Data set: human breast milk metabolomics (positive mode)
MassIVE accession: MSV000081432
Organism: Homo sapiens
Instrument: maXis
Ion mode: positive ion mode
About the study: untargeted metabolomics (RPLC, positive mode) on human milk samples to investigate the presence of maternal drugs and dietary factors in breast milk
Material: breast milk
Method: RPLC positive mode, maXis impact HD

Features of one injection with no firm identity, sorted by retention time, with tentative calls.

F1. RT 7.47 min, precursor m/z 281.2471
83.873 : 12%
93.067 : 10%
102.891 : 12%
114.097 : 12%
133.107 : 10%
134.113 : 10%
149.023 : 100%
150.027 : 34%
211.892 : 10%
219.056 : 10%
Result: Best ion formula, uncertain: C18H33O2+. A better scan would help confirm this. Some main peaks are unassigned, so the spectrum may be mixed.

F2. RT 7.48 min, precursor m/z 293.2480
79.055 : 22% = C6H7+
81.068 : 17%
91.055 : 24% = C7H7+
93.070 : 36% = C7H9+
95.085 : 100% = C7H11+
107.086 : 20% = C8H11+
109.102 : 40% = C8H13+
121.104 : 31%
131.088 : 24%
159.116 : 18% = C12H15+
Result: Likely formula C19H32O2 ([M+H]+, ion C19H33O2+).

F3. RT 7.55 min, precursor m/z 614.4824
89.062 : 31%
133.086 : 100% = C6H13O3+
159.028 : 10% = C6H7O5+
177.109 : 22%
221.139 : 20% = C10H21O5+
327.203 : 14% = C14H31O8+
346.236 : 10%
371.226 : 11% = C16H35O9+
415.252 : 42% = C18H39O10+
416.258 : 11%
Result: Likely formula C31H64O10 ([M+NH4]+, ion C31H68NO10+). A better scan would help confirm this.
Structure candidates for C31H64O10 [M+NH4]+, most likely first: CCCCCCCCCCCCCOCCOCCOCCOCCOCCOCCOCCOCCOCCO: 22%; CC(C)CCCCCCCCCCOCCOCCOCCOCCOCCOCCOCCOCCOCCO: 4%; CCCCCCCOCCOCCOCCOCCOCCOCCOCCOCCOCCOCCCCCC: 3%; not listed: 71%

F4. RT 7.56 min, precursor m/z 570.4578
87.046 : 14%
89.060 : 44% = C4H9O2+
92.071 : 14%
133.085 : 100% = C6H13O3+
134.090 : 25%
177.112 : 36% = C8H17O4+
275.881 : 12%
327.199 : 36% = C14H31O8+
371.229 : 70% = C16H35O9+
372.240 : 16%
Result: Likely formula C29H60O9 ([M+NH4]+, ion C29H64NO9+). Likely class: Organooxygen compounds. A better scan would help confirm this.
Structure candidates for C29H60O9 [M+NH4]+, most likely first: CCCCCCCCCCCC(C)OCCOCCOCCOCCOCCOCCOCCOCCO: 22%; CCCCCCCCCCCCCOCCOCCOCCOCCOCCOCCOCCOCCO: 15%; not listed: 63%

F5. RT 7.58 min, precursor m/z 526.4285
89.059 : 40%
133.086 : 100%
177.110 : 39%
178.113 : 18%
221.134 : 14%
239.151 : 27%
283.167 : 16%
296.913 : 11%
327.199 : 58% = C14H31O8+
328.207 : 26%
Result: Ion formula C27H60NO8+; adduct and structure open. Likely class: Organooxygen compounds. A better scan would help confirm this.

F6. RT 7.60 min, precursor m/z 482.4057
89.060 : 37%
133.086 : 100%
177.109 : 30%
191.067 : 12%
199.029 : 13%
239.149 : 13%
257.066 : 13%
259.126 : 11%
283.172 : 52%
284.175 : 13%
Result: Best ion formula, uncertain: C25H56NO7+. This spectrum alone may not be enough to confirm it. Some main peaks are unassigned, so the spectrum may be mixed.

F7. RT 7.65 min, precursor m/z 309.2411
95.084 : 25%
109.101 : 30% = C8H13+
119.085 : 40% = C9H11+
133.100 : 32% = C10H13+
145.100 : 23% = C11H13+
151.112 : 53% = C10H15O+
161.134 : 29% = C12H17+
163.109 : 28%
179.142 : 100% = C12H19O+
277.215 : 24% = C18H29O2+
Result: Ion formula C19H33O3+; adduct and structure open. A better scan would help confirm this.

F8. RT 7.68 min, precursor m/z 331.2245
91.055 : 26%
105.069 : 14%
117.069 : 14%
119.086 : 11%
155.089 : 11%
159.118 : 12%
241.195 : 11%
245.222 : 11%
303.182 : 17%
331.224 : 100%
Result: Ion formula C19H32NaO3+; adduct and structure open. This ion alone may not settle the call.

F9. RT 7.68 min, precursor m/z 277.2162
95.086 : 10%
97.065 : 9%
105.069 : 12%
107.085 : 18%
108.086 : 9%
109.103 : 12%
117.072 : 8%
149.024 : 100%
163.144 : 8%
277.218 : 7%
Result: Best ion formula, uncertain: C18H29O2+. A better scan would help confirm this. Some main peaks are unassigned, so the spectrum may be mixed.

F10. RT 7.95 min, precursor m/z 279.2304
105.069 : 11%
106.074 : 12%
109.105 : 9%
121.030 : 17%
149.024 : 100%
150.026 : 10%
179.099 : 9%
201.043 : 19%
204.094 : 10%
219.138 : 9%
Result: Ion formula C18H31O2+; adduct and structure open. A better scan would help confirm this. Some main peaks are unassigned, so the spectrum may be mixed.

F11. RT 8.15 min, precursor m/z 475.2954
91.055 : 11% = C7H7+
142.050 : 11%
203.099 : 11%
251.048 : 100%
252.050 : 19%
307.109 : 78% = C16H20O4P+
308.110 : 25%
325.123 : 11%
363.173 : 78% = C20H28O4P+
364.172 : 14%
Result: Likely formula C28H43O4P ([M+H]+, ion C28H44O4P+). Likely class: Organic phosphoric acids and derivatives. A better scan would help confirm this.
Structure candidates for C28H43O4P [M+H]+, most likely first: bis(2,4-ditert-butylphenyl) hydrogen phosphate, CC(C)(C)c1ccc(OP(=O)(O)Oc2ccc(C(C)(C)C)cc2C(C)(C)C)c(C(C)(C)C)c1: 47%; not listed: 53%

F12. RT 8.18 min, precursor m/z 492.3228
251.049 : 46%
252.050 : 11%
307.110 : 50% = C16H20O4P+
308.112 : 11%
363.170 : 100% = C20H28O4P+
364.175 : 25%
365.179 : 8%
419.233 : 25% = C24H36O4P+
420.236 : 6%
475.303 : 9% = C28H44O4P+
Result: Tentatively bis(2,4-ditert-butylphenyl) hydrogen phosphate, CC(C)(C)c1ccc(OP(=O)(O)Oc2ccc(C(C)(C)C)cc2C(C)(C)C)c(C(C)(C)C)c1 (C28H43O4P, [M+NH4]+). Likely class: Organic phosphoric acids and derivatives.
Structure candidates for C28H43O4P [M+NH4]+, most likely first: bis(2,4-ditert-butylphenyl) hydrogen phosphate, CC(C)(C)c1ccc(OP(=O)(O)Oc2ccc(C(C)(C)C)cc2C(C)(C)C)c(C(C)(C)C)c1: 60%; bis(2,6-ditert-butylphenyl) hydrogen phosphate, CC(C)(C)c1cccc(C(C)(C)C)c1OP(=O)(O)Oc1c(C(C)(C)C)cccc1C(C)(C)C: 4%; bis(3,5-ditert-butylphenyl) hydrogen phosphate, CC(C)(C)c1cc(OP(=O)(O)Oc2cc(C(C)(C)C)cc(C(C)(C)C)c2)cc(C(C)(C)C)c1: 3%; not listed: 33%

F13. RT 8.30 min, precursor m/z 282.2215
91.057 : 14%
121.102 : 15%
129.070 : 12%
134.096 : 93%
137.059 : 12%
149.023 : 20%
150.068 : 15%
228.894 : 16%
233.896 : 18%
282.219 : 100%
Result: Best ion formula, uncertain: C20H28N+. A better scan would help confirm this.

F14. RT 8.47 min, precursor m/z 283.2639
93.070 : 56% = C7H9+
97.066 : 39% = C6H9O+
97.100 : 41% = C7H13+
107.085 : 59% = C8H11+
109.102 : 52% = C8H13+
121.100 : 100% = C9H13+
125.096 : 30% = C8H13O+
135.118 : 45% = C10H15+
139.112 : 39% = C9H15O+
153.128 : 33% = C10H17O+
Result: Likely formula C18H34O2 ([M+H]+, ion C18H35O2+).

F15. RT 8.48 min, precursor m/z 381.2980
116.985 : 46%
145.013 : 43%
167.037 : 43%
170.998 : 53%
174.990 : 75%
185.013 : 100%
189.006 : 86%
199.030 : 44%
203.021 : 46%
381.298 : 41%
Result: Ion formula C21H42NaO4+; adduct and structure open. This ion alone may not settle the call. Some main peaks are unassigned, so the spectrum may be mixed.

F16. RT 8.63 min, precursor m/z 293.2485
81.069 : 45% = C6H9+
95.085 : 100% = C7H11+
96.088 : 23%
105.071 : 26% = C8H9+
109.101 : 74% = C8H13+
119.085 : 33% = C9H11+
121.101 : 35% = C9H13+
123.119 : 22%
135.117 : 27% = C10H15+
147.116 : 30% = C11H15+
Result: Likely formula C19H32O2 ([M+H]+, ion C19H33O2+). Likely class: Fatty Acyls.

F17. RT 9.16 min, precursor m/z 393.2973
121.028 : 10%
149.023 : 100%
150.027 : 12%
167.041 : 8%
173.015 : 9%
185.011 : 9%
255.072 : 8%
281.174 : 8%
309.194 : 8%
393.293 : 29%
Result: Best ion formula, uncertain: C22H42NaO4+. This spectrum alone may not be enough to confirm it.

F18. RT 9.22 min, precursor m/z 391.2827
101.062 : 12%
121.100 : 10% = C9H13+
124.999 : 9%
149.024 : 100% = C8H5O3+
150.025 : 16%
158.998 : 10%
184.889 : 16%
189.165 : 9% = C14H21+
389.332 : 14%
391.281 : 14% = C24H39O4+ precursor
Result: Likely formula C24H38O4 ([M+H]+, ion C24H39O4+). Likely class: Benzene and substituted derivatives. A better scan would help confirm this.
Structure candidates for C24H38O4 [M+H]+, most likely first: 2-hexadecoxycarbonylbenzoic acid, CCCCCCCCCCCCCCCCOC(=O)c1ccccc1C(=O)O: 6%; Dioctyl Phthalate, CCCCCCCCOC(=O)c1ccccc1C(=O)OCCCCCCCC: 5%; 2-O-octan-3-yl 1-O-octyl benzene-1,2-dicarboxylate, CCCCCCCCOC(=O)c1ccccc1C(=O)OC(CC)CCCCC: 4%; not listed: 85%

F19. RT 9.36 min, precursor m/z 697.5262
87.048 : 25%
146.981 : 30%
262.251 : 95%
263.258 : 31%
365.107 : 24%
514.459 : 100%
515.462 : 53%
638.451 : 82% = C34H66NNaO6P+
639.452 : 58% = C33H65N2NaO6P+
640.447 : 31%
Result: Best ion formula, uncertain: C37H75N2NaO6P+.

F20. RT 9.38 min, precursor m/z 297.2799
93.069 : 100% = C7H9+
95.086 : 58% = C7H11+
97.102 : 57% = C7H13+
107.086 : 74% = C8H11+
109.102 : 60% = C8H13+
121.101 : 89% = C9H13+
135.117 : 100% = C10H15+
149.132 : 42% = C11H17+
177.163 : 46%
247.242 : 39% = C18H31+
Result: Likely formula C19H36O2 ([M+H]+, ion C19H37O2+). Likely class: Fatty Acyls.

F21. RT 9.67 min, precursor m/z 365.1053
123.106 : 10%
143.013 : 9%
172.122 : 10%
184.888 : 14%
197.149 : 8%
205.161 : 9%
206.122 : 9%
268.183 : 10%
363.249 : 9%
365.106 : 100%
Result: Best ion formula, uncertain: C12H22NaO11+. A better scan would help confirm this.

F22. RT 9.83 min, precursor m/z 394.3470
106.066 : 4% = C7H8N+
116.969 : 2%
134.096 : 25% = C9H12N+
135.099 : 3%
141.071 : 2% = C11H9+
226.951 : 3%
319.129 : 2%
322.253 : 7% = C23H32N+
323.258 : 9%
394.347 : 100% = C28H44N+ precursor
Result: Likely formula C28H43N ([M+H]+, ion C28H44N+). Likely class: Benzene and substituted derivatives.
Structure candidates for C28H43N [M+H]+, most likely first: DODPA, CC(C)(C)CC(C)(C)c1ccc(Nc2ccc(C(C)(C)CC(C)(C)C)cc2)cc1: 30%; CCC(C)CC(C)(C)c1ccc(Nc2ccc(C(C)(C)CC(C)(C)C)cc2)cc1: 6%; CCCCCC(C)(C)c1ccc(Nc2ccc(C(C)(C)CCCCC)cc2)cc1: 3%; not listed: 61%

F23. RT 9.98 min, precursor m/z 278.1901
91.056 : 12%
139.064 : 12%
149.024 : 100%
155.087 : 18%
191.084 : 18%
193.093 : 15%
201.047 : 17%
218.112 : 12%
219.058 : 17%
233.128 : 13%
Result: Best ion formula, uncertain: C20H24N+. Some main peaks are unassigned, so the spectrum may be mixed.

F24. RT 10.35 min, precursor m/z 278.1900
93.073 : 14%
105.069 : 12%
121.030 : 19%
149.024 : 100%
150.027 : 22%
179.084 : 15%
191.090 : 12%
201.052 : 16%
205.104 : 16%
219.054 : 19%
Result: Best ion formula, uncertain: C20H24N+. Some main peaks are unassigned, so the spectrum may be mixed.

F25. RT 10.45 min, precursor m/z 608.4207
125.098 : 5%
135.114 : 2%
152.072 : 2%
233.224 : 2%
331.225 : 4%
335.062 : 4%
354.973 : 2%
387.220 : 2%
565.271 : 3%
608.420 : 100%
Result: Best ion formula, uncertain: C36H60NNaO3P+. This ion alone may not settle the call.

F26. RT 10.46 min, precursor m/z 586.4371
169.219 : 9%
282.164 : 14%
362.187 : 33% = C20H29NO3P+
418.252 : 62% = C24H37NO3P+
474.313 : 100% = C28H45NO3P+
475.316 : 43%
476.325 : 15%
530.379 : 27% = C32H53NO3P+
531.377 : 22%
586.439 : 18% = C36H61NO3P+ precursor
Result: Likely formula C36H60NO3P ([M+H]+, ion C36H61NO3P+). Likely class: Benzene and substituted derivatives.
Structure candidates for C36H60NO3P [M+H]+, most likely first: CCCCN(CCCC)P(=O)(Oc1ccc(C(C)(C)C)cc1C(C)(C)C)Oc1ccc(C(C)(C)C)cc1C(C)(C)C (in silico): 11%; CC(C)(C)c1cc(C(C)(C)C)c(OP(N)(=O)Oc2c(C(C)(C)C)cc(C(C)(C)C)cc2C(C)(C)C)c(C(C)(C)C)c1 (in silico): 3%; not listed: 86%

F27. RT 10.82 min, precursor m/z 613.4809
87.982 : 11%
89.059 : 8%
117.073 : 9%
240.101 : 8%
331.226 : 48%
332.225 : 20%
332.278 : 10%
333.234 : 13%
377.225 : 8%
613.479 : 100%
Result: By mass alone: 89.059 C4H9O2+. Commonly read as 89.059 (polyethylene glycol unit), though other structures fit.

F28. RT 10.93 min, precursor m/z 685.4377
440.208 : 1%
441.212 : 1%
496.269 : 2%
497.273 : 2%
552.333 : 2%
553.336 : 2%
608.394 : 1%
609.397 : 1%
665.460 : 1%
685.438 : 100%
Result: Best ion formula, uncertain: C42H63NaO4P+. This ion alone may not settle the call.

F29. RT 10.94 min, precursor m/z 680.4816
439.204 : 20% = C26H32O4P+
495.268 : 99% = C30H40O4P+
496.271 : 29%
551.331 : 100% = C34H48O4P+
552.333 : 36%
553.336 : 10%
607.393 : 74% = C38H56O4P+
608.397 : 29%
663.454 : 48% = C42H64O4P+
664.454 : 25% = C41H63NO4P+
Result: Best ion formula, uncertain: C42H67NO4P+. Likely class: Organic phosphoric acids and derivatives.

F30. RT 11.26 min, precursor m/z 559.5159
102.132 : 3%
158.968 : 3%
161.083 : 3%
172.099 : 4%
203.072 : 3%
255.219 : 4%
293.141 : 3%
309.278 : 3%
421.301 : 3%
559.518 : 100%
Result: Best ion formula, uncertain: C34H68N2NaO2+. This ion alone may not settle the call.

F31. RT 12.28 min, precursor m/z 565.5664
281.296 : 22% = C18H37N2+
282.281 : 100% = C18H36NO+
283.286 : 17%
298.244 : 11%
300.305 : 11%
309.324 : 19% = C20H41N2+
310.310 : 73% = C20H40NO+
311.312 : 30%
327.341 : 25% = C20H43N2O+
328.344 : 34%
Result: [M+H]+ of C36H72N2O2; a weak lead is N-[2-(hexadecanoylamino)ethyl]octadecanamide, CCCCCCCCCCCCCCCCCC(=O)NCCNC(=O)CCCCCCCCCCCCCCC or something close to it. A better scan would help confirm this.
Structure candidates for C36H72N2O2 [M+H]+, most likely first: N-[2-(hexadecanoylamino)ethyl]octadecanamide, CCCCCCCCCCCCCCCCCC(=O)NCCNC(=O)CCCCCCCCCCCCCCC: 69%; not listed: 31%

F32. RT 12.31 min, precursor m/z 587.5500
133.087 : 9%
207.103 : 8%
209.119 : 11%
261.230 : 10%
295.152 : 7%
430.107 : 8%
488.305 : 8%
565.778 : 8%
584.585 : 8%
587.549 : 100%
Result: Ion formula C36H72N2NaO2+; adduct and structure open. This ion alone may not settle the call.

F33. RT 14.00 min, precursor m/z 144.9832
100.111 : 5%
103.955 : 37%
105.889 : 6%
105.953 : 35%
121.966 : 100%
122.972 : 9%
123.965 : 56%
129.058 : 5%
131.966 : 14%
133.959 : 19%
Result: Likely inorganic or metal-containing ion.
